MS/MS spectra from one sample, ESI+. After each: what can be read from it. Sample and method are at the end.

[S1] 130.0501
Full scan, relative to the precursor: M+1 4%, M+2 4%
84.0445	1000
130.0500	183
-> The ion is C5H8NO3+. A better scan would help confirm this. Estimated probability 0.98. It comes off at 3.8 min. Energy setting: 30.
Ranked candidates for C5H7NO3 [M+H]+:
Pyroglutamic acid, O=C1CCC(C(=O)O)N1 32%
(3-methyl-4-oxoazetidin-2-yl) formate, CC1C(=O)NC1OC=O 4%
none of these 64%
Peak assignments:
m/z 130.0500 C5H8NO3+ precursor
m/z 84.0445 C4H6NO+ loss of CH2O2

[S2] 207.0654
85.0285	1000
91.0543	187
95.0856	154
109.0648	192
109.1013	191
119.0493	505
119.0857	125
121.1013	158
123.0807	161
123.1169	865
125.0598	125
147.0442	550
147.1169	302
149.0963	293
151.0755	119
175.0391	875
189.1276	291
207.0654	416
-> [M+H-H2O]+ of C11H12O5; probably Sinapic acid, COc1cc(C=CC(=O)O)cc(OC)c1O or a near isomer. Estimated probability 0.78. The spectrum may be mixed. It comes off at 3.9 min. Energy setting: 30.
Ranked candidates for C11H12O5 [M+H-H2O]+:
Sinapic acid, COc1cc(C=CC(=O)O)cc(OC)c1O 44%
3-hydroxy-1-(4-hydroxy-3,5-dimethoxyphenyl)prop-2-en-1-one, COc1cc(C(=O)C=CO)cc(OC)c1O 4%
none of these 52%
Peak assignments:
m/z 207.0654 C11H11O4+ precursor
m/z 175.0391 C10H7O3+ loss of CH4O
m/z 151.0755 C9H11O2+ loss of C2O2
m/z 147.0442 C9H7O2+ loss of C2H4O2
m/z 125.0598 C7H9O2+ loss of C4H2O2
m/z 123.0807 C8H11O+ loss of C3O3
m/z 119.0857 C9H11+ loss of C2O4
m/z 119.0493 C8H7O+ loss of C3H4O3
m/z 109.0648 C7H9O+ loss of C4H2O3
m/z 91.0543 C7H7+ loss of C4H4O4
m/z 85.0285 C4H5O2+ loss of C7H6O2

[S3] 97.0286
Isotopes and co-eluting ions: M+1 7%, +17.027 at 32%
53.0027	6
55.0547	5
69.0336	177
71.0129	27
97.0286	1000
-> Likely formula C5H4O2 ([M+H]+, ion C5H5O2+). Estimated probability 0.87. It comes off at 3.9 min. Energy setting: 30.
Ranked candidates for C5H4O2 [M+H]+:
4-Pyrone, O=c1ccocc1 7%
2,5-dioxabicyclo[4.1.0]hepta-1(6),3-diene, C1=COC2=C(C2)O1 5%
none of these 88%
Peak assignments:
m/z 97.0286 C5H5O2+ precursor
m/z 71.0129 C3H3O2+ loss of C2H2
m/z 69.0336 C4H5O+ loss of CO

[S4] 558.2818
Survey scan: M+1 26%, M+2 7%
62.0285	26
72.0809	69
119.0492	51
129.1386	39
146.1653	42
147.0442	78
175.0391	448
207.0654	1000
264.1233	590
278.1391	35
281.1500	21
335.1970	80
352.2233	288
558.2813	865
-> Tentatively N(1),N(8)-bis(sinapoyl)-spermidine, COc1cc(C=CC(=O)NCCCCNCCCNC(=O)C=Cc2cc(OC)c(O)c(OC)c2)cc(OC)c1O or a related isomer (C29H39N3O8, [M+H]+). Estimated probability 0.51. It comes off at 3.8 min. Energy setting: 30.
Ranked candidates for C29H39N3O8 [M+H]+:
N(1),N(8)-bis(sinapoyl)-spermidine, COc1cc(C=CC(=O)NCCCCNCCCNC(=O)C=Cc2cc(OC)c(O)c(OC)c2)cc(OC)c1O 33%
COc1cc(C=CC(=O)NCCCCN(CCCN)C(=O)C=Cc2cc(OC)c(O)c(OC)c2)cc(OC)c1O 11%
COc1cc(C=CC(=O)NCCCN(CCCCN)C(=O)C=Cc2cc(OC)c(O)c(OC)c2)cc(OC)c1O 9%
none of these 47%
Peak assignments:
m/z 558.2813 C29H40N3O8+ precursor
m/z 352.2233 C18H30N3O4+
m/z 335.1970 C18H27N2O4+
m/z 264.1233 C14H18NO4+
m/z 207.0654 C11H11O4+
m/z 175.0391 C10H7O3+
m/z 147.0442 C9H7O2+
m/z 146.1653 C7H20N3+
m/z 119.0492 C8H7O+
m/z 72.0809 C4H10N+

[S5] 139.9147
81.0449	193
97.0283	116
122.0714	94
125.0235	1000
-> No formula scored well. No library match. It comes off at 3.9 min. Energy setting: 30.

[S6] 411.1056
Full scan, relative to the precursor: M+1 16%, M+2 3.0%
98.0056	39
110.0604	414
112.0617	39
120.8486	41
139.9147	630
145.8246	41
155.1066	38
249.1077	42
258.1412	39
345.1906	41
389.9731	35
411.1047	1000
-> The ion is C17H24KO9+. This ion alone may not settle the call. It comes off at 3.9 min. Energy setting: 30.

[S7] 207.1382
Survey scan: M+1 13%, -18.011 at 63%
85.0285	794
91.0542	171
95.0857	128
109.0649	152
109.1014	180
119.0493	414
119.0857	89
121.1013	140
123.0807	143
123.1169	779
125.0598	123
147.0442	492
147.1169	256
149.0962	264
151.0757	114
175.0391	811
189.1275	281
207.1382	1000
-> The ion is C13H19O2+. Estimated probability 0.97. It comes off at 3.9 min. Energy setting: 30.
Peak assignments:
m/z 207.1382 C13H19O2+ precursor
m/z 189.1275 C13H17O+ loss of H2O
m/z 151.0757 C9H11O2+ loss of C4H8
m/z 149.0962 C10H13O+ loss of C3H6O
m/z 147.1169 C11H15+ loss of C2H4O2
m/z 125.0598 C7H9O2+ loss of C6H10
m/z 123.1169 C9H15+ loss of C4H4O2
m/z 123.0807 C8H11O+ loss of C5H8O
m/z 121.1013 C9H13+ loss of C4H6O2
m/z 119.0857 C9H11+ loss of C4H8O2
m/z 119.0493 C8H7O+ loss of C5H12O
m/z 109.1014 C8H13+ loss of C5H6O2
m/z 109.0649 C7H9O+ loss of C6H10O
m/z 95.0857 C7H11+ loss of C6H8O2
m/z 91.0542 C7H7+ loss of C6H12O2
m/z 85.0285 C4H5O2+ loss of C9H14

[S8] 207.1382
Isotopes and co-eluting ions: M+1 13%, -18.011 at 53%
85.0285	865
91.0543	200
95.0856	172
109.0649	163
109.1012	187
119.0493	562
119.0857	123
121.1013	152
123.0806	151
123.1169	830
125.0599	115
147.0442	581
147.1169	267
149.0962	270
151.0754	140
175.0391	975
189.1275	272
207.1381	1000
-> The ion is C13H19O2+. Estimated probability 0.97. It comes off at 3.8 min. Energy setting: 30.
Peak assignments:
m/z 207.1381 C13H19O2+ precursor
m/z 189.1275 C13H17O+ loss of H2O
m/z 151.0754 C9H11O2+ loss of C4H8
m/z 149.0962 C10H13O+ loss of C3H6O
m/z 147.1169 C11H15+ loss of C2H4O2
m/z 125.0599 C7H9O2+ loss of C6H10
m/z 123.1169 C9H15+ loss of C4H4O2
m/z 123.0806 C8H11O+ loss of C5H8O
m/z 121.1013 C9H13+ loss of C4H6O2
m/z 119.0857 C9H11+ loss of C4H8O2
m/z 119.0493 C8H7O+ loss of C5H12O
m/z 109.1012 C8H13+ loss of C5H6O2
m/z 109.0649 C7H9O+ loss of C6H10O
m/z 95.0856 C7H11+ loss of C6H8O2
m/z 91.0543 C7H7+ loss of C6H12O2
m/z 85.0285 C4H5O2+ loss of C9H14

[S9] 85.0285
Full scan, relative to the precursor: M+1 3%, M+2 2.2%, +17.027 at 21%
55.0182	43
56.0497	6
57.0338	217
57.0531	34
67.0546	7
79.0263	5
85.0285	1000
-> Likely formula C4H4O2 ([M+H]+, ion C4H5O2+). Estimated probability 0.79. It comes off at 3.9 min. Energy setting: 30.
Ranked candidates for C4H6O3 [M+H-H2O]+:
Succinic acid semialdehyde, O=CCCC(=O)O 18%
none of these 82%
Peak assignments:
m/z 85.0285 C4H5O2+ precursor
m/z 57.0338 C3H5O+ loss of CO
m/z 55.0182 C3H3O+ loss of CH2O

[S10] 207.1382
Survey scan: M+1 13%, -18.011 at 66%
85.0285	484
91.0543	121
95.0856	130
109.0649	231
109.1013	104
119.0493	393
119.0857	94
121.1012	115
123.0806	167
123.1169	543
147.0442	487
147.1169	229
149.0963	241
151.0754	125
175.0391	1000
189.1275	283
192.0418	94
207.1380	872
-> The ion is C13H19O2+. Estimated probability 0.97. It comes off at 3.9 min. Energy setting: 30.
Peak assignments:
m/z 207.1380 C13H19O2+ precursor
m/z 189.1275 C13H17O+ loss of H2O
m/z 151.0754 C9H11O2+ loss of C4H8
m/z 149.0963 C10H13O+ loss of C3H6O
m/z 147.1169 C11H15+ loss of C2H4O2
m/z 123.1169 C9H15+ loss of C4H4O2
m/z 123.0806 C8H11O+ loss of C5H8O
m/z 121.1012 C9H13+ loss of C4H6O2
m/z 119.0857 C9H11+ loss of C4H8O2
m/z 119.0493 C8H7O+ loss of C5H12O
m/z 109.1013 C8H13+ loss of C5H6O2
m/z 109.0649 C7H9O+ loss of C6H10O
m/z 95.0856 C7H11+ loss of C6H8O2
m/z 91.0543 C7H7+ loss of C6H12O2
m/z 85.0285 C4H5O2+ loss of C9H14

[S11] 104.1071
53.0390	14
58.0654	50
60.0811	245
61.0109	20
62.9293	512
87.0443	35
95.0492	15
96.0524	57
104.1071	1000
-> Likely Choline, C[N+](C)(C)CCO (C5H14NO, [M]+). It comes off at 3.9 min. Energy setting: 30.

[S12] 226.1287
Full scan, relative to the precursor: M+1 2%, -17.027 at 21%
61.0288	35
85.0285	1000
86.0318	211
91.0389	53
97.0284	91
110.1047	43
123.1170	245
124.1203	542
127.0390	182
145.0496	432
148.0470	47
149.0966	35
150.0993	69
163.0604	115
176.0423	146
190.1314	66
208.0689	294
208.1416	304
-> The ion is C8H20NO6+. A better scan would help confirm this. It comes off at 3.8 min. Energy setting: 30.

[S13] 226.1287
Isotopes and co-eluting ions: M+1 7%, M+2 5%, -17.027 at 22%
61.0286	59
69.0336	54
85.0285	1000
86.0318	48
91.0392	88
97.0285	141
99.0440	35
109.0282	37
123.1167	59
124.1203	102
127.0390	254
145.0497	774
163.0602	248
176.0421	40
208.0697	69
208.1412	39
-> Tentatively Eleutheroside C, CCOC1OC(CO)C(O)C(O)C1O or a related isomer (C8H16O6, [M+NH4]+). Estimated probability 0.50. It comes off at 3.9 min. Energy setting: 30.
Ranked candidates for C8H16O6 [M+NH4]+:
Eleutheroside C, CCOC1OC(CO)C(O)C(O)C1O 50%
5-ethoxy-2-(hydroxymethyl)oxane-3,4,5-triol, CCOC1(O)COC(CO)C(O)C1O 6%
ethyl beta-fructopyranoside, CCOC1(CO)OCC(O)C(O)C1O 3%
none of these 41%
Peak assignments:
m/z 163.0602 C6H11O5+ loss of C2H9NO
m/z 145.0497 C6H9O4+ loss of C2H11NO2
m/z 127.0390 C6H7O3+ loss of C2H13NO3
m/z 97.0285 C5H5O2+ loss of C3H15NO4
m/z 91.0392 C3H7O3+ loss of C5H13NO3
m/z 85.0285 C4H5O2+ loss of C4H15NO4
m/z 69.0336 C4H5O+ loss of C4H15NO5
m/z 61.0286 C2H5O2+ loss of C6H15NO4

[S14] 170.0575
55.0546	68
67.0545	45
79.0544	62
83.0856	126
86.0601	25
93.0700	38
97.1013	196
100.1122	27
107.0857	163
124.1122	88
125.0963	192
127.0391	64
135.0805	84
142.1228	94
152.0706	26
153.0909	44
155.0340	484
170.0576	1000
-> Fragments with one fitting formula: 155.0340 C7H7O4+, 127.0391 C6H7O3+, 93.0700 C7H9+, 86.0601 C4H8NO+, 79.0544 C6H7+, 67.0545 C5H7+, 55.0546 C4H7+. No formula scored well. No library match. The spectrum may be mixed. It comes off at 3.9 min. Energy setting: 30.

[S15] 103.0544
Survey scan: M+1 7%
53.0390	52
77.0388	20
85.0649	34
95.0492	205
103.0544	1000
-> The ion is C8H7+. It comes off at 3.9 min. Energy setting: 30.

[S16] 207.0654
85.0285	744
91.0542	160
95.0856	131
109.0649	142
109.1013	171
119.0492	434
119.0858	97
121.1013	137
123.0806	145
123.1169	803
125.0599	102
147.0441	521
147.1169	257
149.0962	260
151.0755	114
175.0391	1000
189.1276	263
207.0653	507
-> [M+H-H2O]+ of C11H12O5; probably Sinapic acid, COc1cc(C=CC(=O)O)cc(OC)c1O or a near isomer. Estimated probability 0.78. The spectrum may be mixed. It comes off at 3.8 min. Energy setting: 30.
Ranked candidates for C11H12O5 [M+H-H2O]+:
Sinapic acid, COc1cc(C=CC(=O)O)cc(OC)c1O 44%
3-hydroxy-1-(4-hydroxy-3,5-dimethoxyphenyl)prop-2-en-1-one, COc1cc(C(=O)C=CO)cc(OC)c1O 4%
none of these 52%
Peak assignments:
m/z 207.0653 C11H11O4+ precursor
m/z 175.0391 C10H7O3+ loss of CH4O
m/z 151.0755 C9H11O2+ loss of C2O2
m/z 147.0441 C9H7O2+ loss of C2H4O2
m/z 125.0599 C7H9O2+ loss of C4H2O2
m/z 123.0806 C8H11O+ loss of C3O3
m/z 119.0858 C9H11+ loss of C2O4
m/z 119.0492 C8H7O+ loss of C3H4O3
m/z 109.0649 C7H9O+ loss of C4H2O3
m/z 91.0542 C7H7+ loss of C4H4O4
m/z 85.0285 C4H5O2+ loss of C7H6O2

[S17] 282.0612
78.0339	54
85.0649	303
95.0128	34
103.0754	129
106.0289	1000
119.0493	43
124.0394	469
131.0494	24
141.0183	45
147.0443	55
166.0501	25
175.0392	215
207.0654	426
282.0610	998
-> Tentative composition C12H12NO7+. Estimated probability 0.82. The spectrum may be mixed. It comes off at 3.8 min. Energy setting: 30.
Ranked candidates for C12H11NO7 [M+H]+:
O=C1OC(C(O)COC(=O)c2cccnc2)C(O)=C1O 17%
O=C1OC(C(O)CO)C(OC(=O)c2cccnc2)=C1O 14%
none of these 69%
Peak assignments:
m/z 282.0610 C12H12NO7+ precursor
m/z 207.0654 C11H11O4+ loss of CHNO3
m/z 175.0392 C10H7O3+ loss of C2H5NO4
m/z 147.0443 C9H7O2+ loss of C3H5NO5
m/z 141.0183 C6H5O4+ loss of C6H7NO3
m/z 124.0394 C6H6NO2+ loss of C6H6O5
m/z 119.0493 C8H7O+ loss of C4H5NO6
m/z 106.0289 C6H4NO+ loss of C6H8O6
m/z 78.0339 C5H4N+

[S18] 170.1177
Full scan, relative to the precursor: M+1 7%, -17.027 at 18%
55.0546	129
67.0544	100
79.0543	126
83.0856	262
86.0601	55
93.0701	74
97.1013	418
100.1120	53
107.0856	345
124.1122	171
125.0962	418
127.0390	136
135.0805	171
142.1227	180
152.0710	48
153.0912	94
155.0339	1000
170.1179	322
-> The ion is C9H16NO2+. Estimated probability 1.00. It comes off at 4.0 min. Energy setting: 30.
Ranked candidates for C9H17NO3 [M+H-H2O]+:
9-amino-9-oxononanoic acid, NC(=O)CCCCCCCC(=O)O 10%
none of these 90%
Peak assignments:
m/z 170.1179 C9H16NO2+ precursor
m/z 153.0912 C9H13O2+ loss of NH3
m/z 142.1227 C8H16NO+ loss of CO
m/z 135.0805 C9H11O+ loss of H2O + NH3
m/z 125.0962 C8H13O+ loss of CH3NO
m/z 124.1122 C8H14N+ loss of CH2O2
m/z 107.0856 C8H11+ loss of CH5NO2
m/z 100.1120 C6H14N+ loss of C3H2O2
m/z 97.1013 C7H13+ loss of C2H3NO2
m/z 93.0701 C7H9+ loss of C2H7NO2
m/z 86.0601 C4H8NO+ loss of C5H8O
m/z 83.0856 C6H11+ loss of C3H5NO2
m/z 79.0543 C6H7+ loss of C3H9NO2
m/z 67.0544 C5H7+ loss of C4H9NO2
m/z 55.0546 C4H7+ loss of C5H9NO2

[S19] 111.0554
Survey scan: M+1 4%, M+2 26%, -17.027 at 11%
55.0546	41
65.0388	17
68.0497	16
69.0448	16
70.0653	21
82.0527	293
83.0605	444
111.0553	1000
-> [M+H]+ of C5H6N2O; best candidate, uncertain: Imidazole-4-acetaldehyde, O=CCc1c[nH]cn1. Estimated probability 0.66. It comes off at 3.8 min. Energy setting: 30.
Ranked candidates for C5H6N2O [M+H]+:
Imidazole-4-acetaldehyde, O=CCc1c[nH]cn1 66%
none of these 34%
Peak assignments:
m/z 111.0553 C5H7N2O+ precursor
m/z 83.0605 C4H7N2+ loss of CO
m/z 55.0546 C4H7+ loss of CN2O

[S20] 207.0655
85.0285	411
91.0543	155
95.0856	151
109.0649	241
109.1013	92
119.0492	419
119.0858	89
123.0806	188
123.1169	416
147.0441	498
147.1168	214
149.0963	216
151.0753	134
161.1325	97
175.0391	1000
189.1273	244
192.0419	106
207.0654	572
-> Likely Sinapic acid, COc1cc(C=CC(=O)O)cc(OC)c1O (C11H12O5, [M+H-H2O]+). Estimated probability 0.76. The spectrum may be mixed. It comes off at 4.0 min. Energy setting: 30.
Ranked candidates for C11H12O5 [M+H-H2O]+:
Sinapic acid, COc1cc(C=CC(=O)O)cc(OC)c1O 76%
none of these 24%
Peak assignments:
m/z 207.0654 C11H11O4+ precursor
m/z 192.0419 C10H8O4+•
m/z 175.0391 C10H7O3+ loss of CH4O
m/z 151.0753 C9H11O2+ loss of C2O2
m/z 147.0441 C9H7O2+ coumaroyl acylium
m/z 123.0806 C8H11O+ loss of C3O3
m/z 119.0858 C9H11+ loss of C2O4
m/z 119.0492 C8H7O+ loss of C3H4O3
m/z 109.0649 C7H9O+ loss of C4H2O3
m/z 91.0543 C7H7+ benzyl/tropylium
m/z 85.0285 C4H5O2+ loss of C7H6O2

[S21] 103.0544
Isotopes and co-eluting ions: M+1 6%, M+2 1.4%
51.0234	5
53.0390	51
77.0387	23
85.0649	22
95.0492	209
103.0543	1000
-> The ion is C8H7+. It comes off at 3.8 min. Energy setting: 30.

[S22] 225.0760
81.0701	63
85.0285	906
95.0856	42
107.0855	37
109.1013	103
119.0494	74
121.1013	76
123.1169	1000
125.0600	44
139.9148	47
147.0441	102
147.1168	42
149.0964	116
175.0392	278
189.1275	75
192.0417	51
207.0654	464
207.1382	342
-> The ion is C11H13O5+. Estimated probability 1.00. The spectrum may be mixed. It comes off at 3.9 min. Energy setting: 30.
Peak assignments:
m/z 207.0654 C11H11O4+ loss of H2O
m/z 175.0392 C10H7O3+ loss of CH6O2
m/z 147.0441 C9H7O2+ loss of C2H6O3
m/z 125.0600 C7H9O2+ loss of C4H4O3
m/z 119.0494 C8H7O+ loss of C3H6O4
m/z 109.1013 C8H13+ loss of C3O5
m/z 95.0856 C7H11+ loss of C4H2O5
m/z 85.0285 C4H5O2+ loss of C7H8O3
m/z 81.0701 C6H9+ loss of C5H4O5

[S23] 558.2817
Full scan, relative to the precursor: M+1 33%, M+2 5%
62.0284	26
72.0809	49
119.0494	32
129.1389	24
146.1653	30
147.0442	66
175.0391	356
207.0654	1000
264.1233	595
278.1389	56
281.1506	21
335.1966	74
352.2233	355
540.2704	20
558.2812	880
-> Tentatively N(1),N(8)-bis(sinapoyl)-spermidine, COc1cc(C=CC(=O)NCCCCNCCCNC(=O)C=Cc2cc(OC)c(O)c(OC)c2)cc(OC)c1O or a related isomer (C29H39N3O8, [M+H]+). Estimated probability 0.51. It comes off at 3.9 min. Energy setting: 30.
Ranked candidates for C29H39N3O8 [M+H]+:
N(1),N(8)-bis(sinapoyl)-spermidine, COc1cc(C=CC(=O)NCCCCNCCCNC(=O)C=Cc2cc(OC)c(O)c(OC)c2)cc(OC)c1O 33%
COc1cc(C=CC(=O)NCCCCN(CCCN)C(=O)C=Cc2cc(OC)c(O)c(OC)c2)cc(OC)c1O 11%
COc1cc(C=CC(=O)NCCCN(CCCCN)C(=O)C=Cc2cc(OC)c(O)c(OC)c2)cc(OC)c1O 9%
none of these 47%
Peak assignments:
m/z 558.2812 C29H40N3O8+ precursor
m/z 352.2233 C18H30N3O4+
m/z 335.1966 C18H27N2O4+
m/z 278.1389 C15H20NO4+
m/z 264.1233 C14H18NO4+
m/z 207.0654 C11H11O4+
m/z 175.0391 C10H7O3+
m/z 147.0442 C9H7O2+
m/z 72.0809 C4H10N+

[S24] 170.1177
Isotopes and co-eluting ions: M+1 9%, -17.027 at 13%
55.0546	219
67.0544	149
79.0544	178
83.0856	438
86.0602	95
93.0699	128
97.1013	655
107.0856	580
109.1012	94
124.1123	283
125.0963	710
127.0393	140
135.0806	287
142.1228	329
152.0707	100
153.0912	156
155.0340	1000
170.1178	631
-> The ion is C9H16NO2+. Estimated probability 1.00. It comes off at 3.9 min. Energy setting: 30.
Ranked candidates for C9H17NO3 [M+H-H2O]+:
9-amino-9-oxononanoic acid, NC(=O)CCCCCCCC(=O)O 10%
none of these 90%
Peak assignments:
m/z 170.1178 C9H16NO2+ precursor
m/z 153.0912 C9H13O2+ loss of NH3
m/z 142.1228 C8H16NO+ loss of CO
m/z 135.0806 C9H11O+ loss of H2O + NH3
m/z 125.0963 C8H13O+ loss of CH3NO
m/z 124.1123 C8H14N+ loss of CH2O2
m/z 109.1012 C8H13+ loss of CH3NO2
m/z 107.0856 C8H11+ loss of CH5NO2
m/z 97.1013 C7H13+ loss of C2H3NO2
m/z 93.0699 C7H9+ loss of C2H7NO2
m/z 86.0602 C4H8NO+ loss of C5H8O
m/z 83.0856 C6H11+ loss of C3H5NO2
m/z 79.0544 C6H7+ loss of C3H9NO2
m/z 67.0544 C5H7+ loss of C4H9NO2
m/z 55.0546 C4H7+ loss of C5H9NO2

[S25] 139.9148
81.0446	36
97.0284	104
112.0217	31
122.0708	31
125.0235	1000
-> No formula scored well. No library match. It comes off at 3.8 min. Energy setting: 30.

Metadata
Sample origin: Arabidopsis thaliana
Mass spectrometer: Thermo Q Exactive HF hybrid Orbitrap
Method: HILIC amide, positive mode
Material: plant tissue
Study: Arabidopsis Nit1 knockout metabolomics
Repository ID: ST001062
